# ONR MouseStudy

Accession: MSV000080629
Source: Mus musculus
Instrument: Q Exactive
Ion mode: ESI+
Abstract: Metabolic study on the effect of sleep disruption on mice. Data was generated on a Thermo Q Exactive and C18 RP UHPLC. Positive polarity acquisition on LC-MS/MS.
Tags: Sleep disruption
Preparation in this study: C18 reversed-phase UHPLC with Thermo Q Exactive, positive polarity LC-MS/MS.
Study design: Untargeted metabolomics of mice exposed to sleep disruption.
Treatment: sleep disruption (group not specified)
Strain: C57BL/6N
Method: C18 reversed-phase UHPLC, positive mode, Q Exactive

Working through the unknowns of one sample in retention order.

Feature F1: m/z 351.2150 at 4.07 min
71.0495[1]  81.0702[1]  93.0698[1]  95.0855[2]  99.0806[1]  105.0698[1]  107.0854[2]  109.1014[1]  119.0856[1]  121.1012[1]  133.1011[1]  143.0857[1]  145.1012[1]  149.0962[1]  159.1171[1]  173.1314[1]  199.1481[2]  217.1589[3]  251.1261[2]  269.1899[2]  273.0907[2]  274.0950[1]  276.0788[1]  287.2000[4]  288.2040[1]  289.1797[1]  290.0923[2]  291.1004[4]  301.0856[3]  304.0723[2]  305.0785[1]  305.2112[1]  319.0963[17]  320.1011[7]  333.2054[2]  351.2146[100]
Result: The ion is C20H31O5+. This scan alone may not settle the call.

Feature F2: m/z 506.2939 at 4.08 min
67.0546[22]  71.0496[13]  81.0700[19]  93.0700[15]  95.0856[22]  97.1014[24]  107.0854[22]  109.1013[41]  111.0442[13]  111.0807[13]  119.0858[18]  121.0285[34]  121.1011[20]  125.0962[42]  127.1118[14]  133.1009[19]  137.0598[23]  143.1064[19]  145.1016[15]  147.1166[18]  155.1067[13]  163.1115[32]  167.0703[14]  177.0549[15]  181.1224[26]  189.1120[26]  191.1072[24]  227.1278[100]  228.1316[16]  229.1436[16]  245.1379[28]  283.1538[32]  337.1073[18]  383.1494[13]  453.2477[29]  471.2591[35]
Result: Ion formula probably C24H44NO10+.
Assigned peaks: 67.0546: C5H7+; 71.0496: C4H7O+; 81.0700: C6H9+; 93.0700: C7H9+; 95.0856: C7H11+; 97.1014: C7H13+; 107.0854: C8H11+; 109.1013: C8H13+; 111.0442: C6H7O2+; 111.0807: C7H11O+; 119.0858: C9H11+; 121.0285: C7H5O2+; 121.1011: C9H13+; 125.0962: C8H13O+; 127.1118: C8H15O+; 133.1009: C10H13+; 137.0598: C8H9O2+; 143.1064: C8H15O2+; 145.1016: C11H13+; 147.1166: C11H15+; 155.1067: C9H15O2+; 163.1115: C11H15O+; 167.0703: C9H11O3+; 177.0549: C10H9O3+; 181.1224: C11H17O2+; 189.1120: C9H17O4+; 191.1072: C12H15O2+; 227.1278: C12H19O4+; 229.1436: C12H21O4+; 245.1379: C12H21O5+; 283.1538: C15H23O5+; 453.2477: C24H37O8+ (loss of 2 H2O + NH3); 471.2591: C24H39O9+ (loss of H2O + NH3)

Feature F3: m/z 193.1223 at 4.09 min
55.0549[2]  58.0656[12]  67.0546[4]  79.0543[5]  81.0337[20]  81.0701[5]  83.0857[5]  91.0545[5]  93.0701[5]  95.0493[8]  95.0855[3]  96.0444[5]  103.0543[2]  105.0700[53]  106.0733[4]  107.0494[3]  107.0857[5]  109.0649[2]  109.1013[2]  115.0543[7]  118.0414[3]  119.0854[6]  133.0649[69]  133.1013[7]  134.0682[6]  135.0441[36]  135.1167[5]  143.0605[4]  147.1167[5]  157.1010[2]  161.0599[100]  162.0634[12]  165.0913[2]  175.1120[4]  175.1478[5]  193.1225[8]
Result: The ion is C12H17O2+.
Assigned peaks: 67.0546: C5H7+; 79.0543: C6H7+; 81.0337: C5H5O+; 81.0701: C6H9+; 83.0857: C6H11+; 91.0545: C7H7+; 93.0701: C7H9+; 95.0493: C6H7O+ (loss of C6H10O); 105.0700: C8H9+ (loss of C4H8O2); 107.0857: C8H11+ (loss of C4H6O2); 115.0543: C9H7+ (loss of C3H10O2); 119.0854: C9H11+ (loss of C3H6O2); 133.0649: C9H9O+ (loss of C3H8O); 133.1013: C10H13+ (loss of C2H4O2); 135.0441: C8H7O2+ (loss of C4H10); 135.1167: C10H15+ (loss of C2H2O2); 147.1167: C11H15+ (loss of CH2O2); 193.1225: C12H17O2+ (precursor)
